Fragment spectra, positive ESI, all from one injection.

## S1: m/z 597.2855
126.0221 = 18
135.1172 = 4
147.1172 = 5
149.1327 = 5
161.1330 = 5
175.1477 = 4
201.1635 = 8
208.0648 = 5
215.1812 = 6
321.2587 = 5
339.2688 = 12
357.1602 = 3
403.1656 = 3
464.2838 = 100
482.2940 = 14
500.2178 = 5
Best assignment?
Composition C26H49N2O9S2+; not identified further. RT = 3.6 min

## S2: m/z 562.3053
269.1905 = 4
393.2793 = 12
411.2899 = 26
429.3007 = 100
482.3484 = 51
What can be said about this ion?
Ion formula probably C27H48NO9S+. RT = 3.7 min

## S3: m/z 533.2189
142.9388 = 100 <C2H4ClOS2+>
413.2664 = 14
533.2148 = 22 <C26H42ClO5S2+ precursor>
Which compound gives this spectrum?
Ion formula probably C26H42ClO5S2+. This scan alone may not settle the call. RT = 3.7 min

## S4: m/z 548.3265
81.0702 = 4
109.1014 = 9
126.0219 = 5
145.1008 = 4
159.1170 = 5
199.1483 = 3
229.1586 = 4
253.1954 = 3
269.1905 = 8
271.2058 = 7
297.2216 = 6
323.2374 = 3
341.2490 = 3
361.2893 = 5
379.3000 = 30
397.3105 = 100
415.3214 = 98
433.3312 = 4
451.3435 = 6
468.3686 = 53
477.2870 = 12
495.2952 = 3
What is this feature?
Composition C27H50NO8S+; not identified further. RT = 3.7 min

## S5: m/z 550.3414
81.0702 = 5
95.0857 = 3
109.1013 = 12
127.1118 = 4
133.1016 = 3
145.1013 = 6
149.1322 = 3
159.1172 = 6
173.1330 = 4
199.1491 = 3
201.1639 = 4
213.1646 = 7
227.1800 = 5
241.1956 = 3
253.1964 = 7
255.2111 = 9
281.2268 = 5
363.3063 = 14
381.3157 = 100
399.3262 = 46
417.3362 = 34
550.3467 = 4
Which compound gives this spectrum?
C27H52NO8S+; most likely C27H48O8S as [M+NH4]+. No structure assigned. RT = 3.7 min

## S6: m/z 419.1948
188.0689 = 6 <C9H11NNaO2+>
189.0765 = 4
287.2126 = 10
294.1105 = 19 <C16H17NNaO3+>
313.1526 = 83 <C16H22N2NaO3+>
419.1947 = 100 <C23H28N2NaO4+ precursor>
Which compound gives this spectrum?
Ion formula probably C23H28N2NaO4+. RT = 3.8 min

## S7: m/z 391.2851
81.0701 = 9 <C6H9+>
95.0858 = 7 <C7H11+>
105.0701 = 7 <C8H9+>
107.0859 = 6 <C8H11+>
119.0858 = 7 <C9H11+>
121.1014 = 7 <C9H13+>
133.1014 = 8 <C10H13+>
135.1170 = 7 <C10H15+>
145.1016 = 6 <C11H13+>
147.1170 = 10 <C11H15+>
149.0236 = 59 <C8H5O3+>
149.1326 = 6 <C11H17+>
159.1172 = 23 <C12H15+>
161.1327 = 14 <C12H17+>
167.0340 = 6 <C8H7O4+>
173.1326 = 10 <C13H17+>
199.1484 = 8 <C15H19+>
213.1640 = 8 <C16H21+>
319.2422 = 7 <C24H31+ loss of H8O4>
337.2530 = 15 <C24H33O+ loss of 3 H2O>
355.2638 = 100 <C24H35O2+ loss of 2 H2O>
373.2743 = 19 <C24H37O3+ loss of H2O>
Annotation?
[M+H]+ of C24H38O4; probably 12-Ketolithocholic acid, CC(CCC(=O)O)C1CCC2C3CCC4CC(O)CCC4(C)C3CC(=O)C12C or a near isomer. Class: Steroids and steroid derivatives. RT = 3.8 min.
Possible structures for C24H38O4 [M+H]+ (probability): 12-Ketolithocholic acid, CC(CCC(=O)O)C1CCC2C3CCC4CC(O)CCC4(C)C3CC(=O)C12C 0.28; 3beta-Hydroxy-11-oxo-5beta-cholan-24-oic Acid, CC(CCC(=O)O)C1CCC2C3CCC4CC(O)CCC4(C)C3C(=O)CC12C 0.12; 3alpha,7beta-Dihydroxy-5beta-chol-22-en-24-oic Acid, CC(C=CC(=O)O)C1CCC2C3C(O)CC4CC(O)CCC4(C)C3CCC12C 0.06; 7beta-Hydroxy-12-oxo-5beta-cholan-24-oic Acid, CC(CCC(=O)O)C1CCC2C3C(O)CC4CCCCC4(C)C3CC(=O)C12C 0.05; other 0.49

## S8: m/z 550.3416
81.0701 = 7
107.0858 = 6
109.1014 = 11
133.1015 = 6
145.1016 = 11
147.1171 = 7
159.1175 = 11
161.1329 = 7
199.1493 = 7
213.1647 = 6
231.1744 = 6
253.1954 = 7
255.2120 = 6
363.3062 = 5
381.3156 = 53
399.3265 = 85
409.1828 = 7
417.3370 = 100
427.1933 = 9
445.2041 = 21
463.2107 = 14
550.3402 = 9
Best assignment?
C27H52NO8S+; most likely C27H48O8S as [M+NH4]+. No structure assigned. RT = 3.9 min

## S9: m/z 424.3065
95.0855 = 4
121.1012 = 4
145.1013 = 5 <C11H13+>
157.1013 = 5 <C12H13+>
185.1332 = 4 <C14H17+>
197.1328 = 5 <C15H17+>
199.1482 = 4 <C15H19+>
209.1330 = 9 <C16H17+>
225.1641 = 4
227.1438 = 6 <C16H19O+>
235.1484 = 18
245.1540 = 14
253.1590 = 19
271.1694 = 27
285.1846 = 5
297.1849 = 8
311.2006 = 4 <C21H27O2+>
317.2266 = 22
335.2371 = 52 <C24H31O+ loss of H11NO4>
353.2480 = 100 <C24H33O2+ loss of H9NO3>
371.2584 = 46 <C24H35O3+ loss of 2 H2O + NH3>
389.2695 = 24 <C24H37O4+ loss of H2O + NH3>
What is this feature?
Tentatively 7-Ketodeoxycholic acid, CC(CCC(=O)O)C1CCC2C3C(=O)CC4CC(O)CCC4(C)C3CC(O)C12C (C24H38O5, [M+NH4]+). RT = 3.9 min.
Possible structures for C24H38O5 [M+NH4]+ (probability): 7-Ketodeoxycholic acid, CC(CCC(=O)O)C1CCC2C3C(=O)CC4CC(O)CCC4(C)C3CC(O)C12C 0.66; other 0.34

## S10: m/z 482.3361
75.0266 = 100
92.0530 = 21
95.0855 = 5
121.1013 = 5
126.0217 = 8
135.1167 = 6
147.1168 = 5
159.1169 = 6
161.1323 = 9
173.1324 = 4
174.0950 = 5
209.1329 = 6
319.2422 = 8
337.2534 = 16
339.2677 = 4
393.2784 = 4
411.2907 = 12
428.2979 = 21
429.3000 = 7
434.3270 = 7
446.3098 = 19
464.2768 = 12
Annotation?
Low-mass fragments fit 161.1323 C12H17+, 159.1169 C12H15+, 147.1168 C11H15+, 135.1167 C10H15+, 121.1013 C9H13+, 95.0855 C7H11+. RT = 4.0 min

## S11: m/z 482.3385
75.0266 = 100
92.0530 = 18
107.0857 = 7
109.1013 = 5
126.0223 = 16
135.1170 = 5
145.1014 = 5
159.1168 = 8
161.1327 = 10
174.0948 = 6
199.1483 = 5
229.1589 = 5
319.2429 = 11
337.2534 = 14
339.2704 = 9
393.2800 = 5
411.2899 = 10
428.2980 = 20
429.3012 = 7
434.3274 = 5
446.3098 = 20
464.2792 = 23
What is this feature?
Low-mass fragments fit 161.1327 C12H17+, 159.1168 C12H15+, 145.1014 C11H13+, 135.1170 C10H15+, 109.1013 C8H13+, 107.0857 C8H11+. RT = 4.0 min

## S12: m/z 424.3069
90.9769 = 5
145.1016 = 3
147.1168 = 4
157.1014 = 4
211.1477 = 3
220.9350 = 4
227.1440 = 4
245.1536 = 7
271.1708 = 6
317.2263 = 4
335.2378 = 12 <C24H31O+ loss of H11NO4>
353.2482 = 52 <C24H33O2+ loss of H9NO3>
371.2587 = 100 <C24H35O3+ loss of 2 H2O + NH3>
389.2699 = 13 <C24H37O4+ loss of H2O + NH3>
407.2832 = 3
424.3060 = 9 <C24H42NO5+ precursor>
Which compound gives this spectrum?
Tentatively 3-Dehydrocholic acid, CC(CCC(=O)O)C1CCC2C3C(O)CC4CC(=O)CCC4(C)C3CC(O)C12C (C24H38O5, [M+NH4]+). RT = 4.2 min.
Possible structures for C24H38O5 [M+NH4]+ (probability): 3-Dehydrocholic acid, CC(CCC(=O)O)C1CCC2C3C(O)CC4CC(=O)CCC4(C)C3CC(O)C12C 0.66; other 0.34

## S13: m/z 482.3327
75.0267 = 100 <C3H7S+>
92.0529 = 20 <C3H10NS+>
147.1173 = 4 <C11H15+>
159.1174 = 4 <C12H15+>
161.1327 = 4 <C12H17+>
199.1482 = 3
319.2422 = 4
337.2535 = 9 <C24H33O+>
355.2632 = 3
398.3062 = 5 <C26H40NO2+ loss of CH8O2S>
411.2907 = 6
428.2968 = 8
429.2998 = 7
434.3281 = 7 <C26H44NO4+ loss of CH4S>
446.3091 = 22 <C27H44NO2S+ loss of 2 H2O>
464.3224 = 11
Identity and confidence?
Tentatively CSCCNC(=O)CCC(C)C1CCC2C3C(O)C(O)C4CC(O)CCC4(C)C3CCC12C (C27H47NO4S, [M+H]+). RT = 4.3 min.
Possible structures for C27H47NO4S [M+H]+ (probability): CSCCNC(=O)CCC(C)C1CCC2C3C(O)C(O)C4CC(O)CCC4(C)C3CCC12C 0.57; CSCCNC(=O)CCC(C)C1CCC2C3C(O)CC4CC(O)CCC4(C)C3CC(O)C12C 0.17; other 0.26

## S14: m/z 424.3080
81.0705 = 8 <C6H9+>
90.9771 = 8
93.0704 = 6 <C7H9+>
95.0860 = 10 <C7H11+>
107.0861 = 9 <C8H11+>
109.1012 = 6 <C8H13+>
121.1017 = 5 <C9H13+>
145.1018 = 9 <C11H13+>
157.1021 = 7 <C12H13+>
159.1175 = 10 <C12H15+>
183.1176 = 6 <C14H15+>
185.1319 = 5 <C14H17+>
195.1387 = 5 <C12H19O2+>
211.1486 = 7 <C16H19+>
325.2534 = 7 <C23H33O+ loss of CH9NO4>
335.2374 = 32 <C24H31O+ loss of H11NO4>
342.2529 = 10
343.2647 = 8 <C23H35O2+ loss of CH7NO3>
353.2480 = 100 <C24H33O2+ loss of H9NO3>
371.2583 = 73 <C24H35O3+ loss of 2 H2O + NH3>
389.2693 = 26 <C24H37O4+ loss of H2O + NH3>
406.2680 = 38
Best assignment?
[M+NH4]+ of C24H38O5; probably CC(CCC(=O)O)C1CCC2C3C(=O)C(O)C4CC(O)CCC4(C)C3CCC12C or a near isomer. Class: Steroids and steroid derivatives. RT = 4.3 min.
Possible structures for C24H38O5 [M+NH4]+ (probability): CC(CCC(=O)O)C1CCC2C3C(=O)C(O)C4CC(O)CCC4(C)C3CCC12C 0.14; other 0.86

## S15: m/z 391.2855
95.0854 = 3
107.0857 = 4
147.1168 = 4 <C11H15+>
149.0235 = 100 <C8H5O3+>
161.1330 = 3
167.0336 = 6 <C8H7O4+>
201.1638 = 4
215.1795 = 12 <C16H23+>
309.2578 = 8 <C23H33+ loss of CH6O4>
327.2687 = 21 <C23H35O+ loss of CH2O2 + H2O>
337.2540 = 3
355.2638 = 20 <C24H35O2+ loss of 2 H2O>
373.2751 = 8 <C24H37O3+ loss of H2O>
Best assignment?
[M+H]+ of C24H38O4; probably 12-Ketolithocholic acid, CC(CCC(=O)O)C1CCC2C3CCC4CC(O)CCC4(C)C3CC(=O)C12C or a near isomer. RT = 4.7 min.
Possible structures for C24H38O4 [M+H]+ (probability): 12-Ketolithocholic acid, CC(CCC(=O)O)C1CCC2C3CCC4CC(O)CCC4(C)C3CC(=O)C12C 0.40; 7beta-Hydroxy-12-oxo-5beta-cholan-24-oic Acid, CC(CCC(=O)O)C1CCC2C3C(O)CC4CCCCC4(C)C3CC(=O)C12C 0.06; CC(CC(O)C(=O)O)C1CCC2C3CCC4CCCCC4(C)C3CC(=O)C12C 0.05; CC12CCC3C(CCC4CC(OC=O)CCC43C)C1CCC2CCCC(=O)O 0.04; other 0.45

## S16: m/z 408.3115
159.1170 = 4
213.1640 = 6 <C16H21+>
227.1795 = 4
285.2215 = 3
319.2425 = 10 <C24H31+ loss of H11NO4>
337.2530 = 44 <C24H33O+ loss of H9NO3>
355.2637 = 100 <C24H35O2+ loss of 2 H2O + NH3>
373.2742 = 36 <C24H37O3+ loss of H2O + NH3>
408.3115 = 9 <C24H42NO4+ precursor>
Annotation?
[M+NH4]+ of C24H38O4; probably 7alpha-hydroxy-3-oxo-5beta-cholan-24-oate, CC(CCC(=O)O)C1CCC2C3C(O)CC4CC(=O)CCC4(C)C3CCC12C or a near isomer. RT = 5.5 min.
Possible structures for C24H38O4 [M+NH4]+ (probability): 12alpha-hydroxy-3-oxo-5beta-cholan-24-oate, CC(CCC(=O)O)C1CCC2C3CCC4CC(=O)CCC4(C)C3CC(O)C12C 0.28; 7alpha-hydroxy-3-oxo-5beta-cholan-24-oate, CC(CCC(=O)O)C1CCC2C3C(O)CC4CC(=O)CCC4(C)C3CCC12C 0.21; CC(CCC(=O)O)C1CCC2C3CC(=O)C4CC(O)CCC4(C)C3CCC12C 0.03; other 0.48

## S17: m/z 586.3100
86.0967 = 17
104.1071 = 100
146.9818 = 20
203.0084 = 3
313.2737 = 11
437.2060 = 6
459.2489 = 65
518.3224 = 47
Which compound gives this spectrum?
Low-mass fragments fit 104.1071 C5H14NO+, 86.0967 C5H12N+. RT = 5.9 min

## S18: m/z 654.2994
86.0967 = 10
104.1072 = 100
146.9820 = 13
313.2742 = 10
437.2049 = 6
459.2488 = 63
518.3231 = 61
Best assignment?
Low-mass fragments fit 104.1072 C5H14NO+, 86.0967 C5H12N+. RT = 5.9 min

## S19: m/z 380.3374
89.0598 = 74
107.0705 = 7 <C4H11O3+>
133.0859 = 40
151.0965 = 8 <C6H15O4+>
177.1124 = 7
195.1228 = 100 <C8H19O5+>
321.2108 = 11
339.2214 = 16
357.2334 = 6
Best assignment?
[M+NH4]+ of C20H42O5; a weak lead is 3,6,9,12-Tetraoxatetracosan-1-ol, CCCCCCCCCCCCOCCOCCOCCOCCO or something close to it. RT = 6.8 min.
Possible structures for C20H42O5 [M+NH4]+ (probability): 3,6,9,12-Tetraoxatetracosan-1-ol, CCCCCCCCCCCCOCCOCCOCCOCCO 0.68; 2-[2-[2-(2-dodecan-2-yloxyethoxy)ethoxy]ethoxy]ethanol, CCCCCCCCCCC(C)OCCOCCOCCOCCO 0.09; 2-[2-[2-(2-dodecan-3-yloxyethoxy)ethoxy]ethoxy]ethanol, CCCCCCCCCC(CC)OCCOCCOCCOCCO 0.06; other 0.17

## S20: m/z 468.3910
89.0599 = 100
133.0861 = 64
177.1124 = 17
195.1236 = 4 <C8H19O5+>
239.1495 = 4 <C10H23O6+>
283.1755 = 64 <C12H27O7+>
Identity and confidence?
C24H54NO7+; most likely C24H50O7 as [M+NH4]+. No structure assigned. Class: Organooxygen compounds. RT = 6.8 min.
Possible structures for C24H50O7 [M+NH4]+ (probability): Hexaethylene glycol monododecyl ether, CCCCCCCCCCCCOCCOCCOCCOCCOCCOCCO 0.38; CCCCCCCCCCC(C)OCCOCCOCCOCCOCCOCCO (in silico) 0.05; other 0.57

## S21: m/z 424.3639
89.0599 = 100
133.0861 = 72
151.0969 = 6 <C6H15O4+>
177.1123 = 14
195.1228 = 5 <C8H19O5+>
239.1492 = 97 <C10H23O6+>
Best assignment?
[M+NH4]+ of C22H46O6; probably Laureth-5, CCCCCCCCCCCCOCCOCCOCCOCCOCCO or a near isomer. RT = 6.9 min.
Possible structures for C22H46O6 [M+NH4]+ (probability): Laureth-5, CCCCCCCCCCCCOCCOCCOCCOCCOCCO 0.49; CCCCCCCCCCC(C)OCCOCCOCCOCCOCCO 0.17; CCCCCCCCCC(CC)OCCOCCOCCOCCOCCO 0.09; CCCCCCCC(CCCC)OCCOCCOCCOCCOCCO 0.04; other 0.21

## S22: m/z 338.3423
81.0702 = 29 <C6H9+>
83.0857 = 43 <C6H11+>
85.1013 = 13 <C6H13+>
95.0855 = 30 <C7H11+>
97.0650 = 11 <C6H9O+>
97.1013 = 36 <C7H13+>
100.0760 = 8 <C5H10NO+>
107.0855 = 13 <C8H11+>
109.1015 = 15 <C8H13+>
111.0804 = 11 <C7H11O+>
111.1168 = 23 <C8H15+>
114.0915 = 10 <C6H12NO+>
121.1013 = 21 <C9H13+>
123.1172 = 13 <C9H15+>
128.1075 = 8 <C7H14NO+>
135.1171 = 28 <C10H15+>
149.1331 = 18 <C11H17+>
163.1483 = 14 <C12H19+>
177.1643 = 8 <C13H21+>
303.3054 = 29 <C22H39+ loss of H2O + NH3>
321.3160 = 38 <C22H41O+ loss of NH3>
338.3423 = 100 <C22H44NO+ precursor>
Best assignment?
C22H44NO+; most likely C22H43NO as [M+H]+. No structure assigned. RT = 7.0 min

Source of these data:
Source: Mus musculus
Instrument: Q Exactive
Sample metadata: material: feces
Data set: IHCair BSH mouse fecal QE
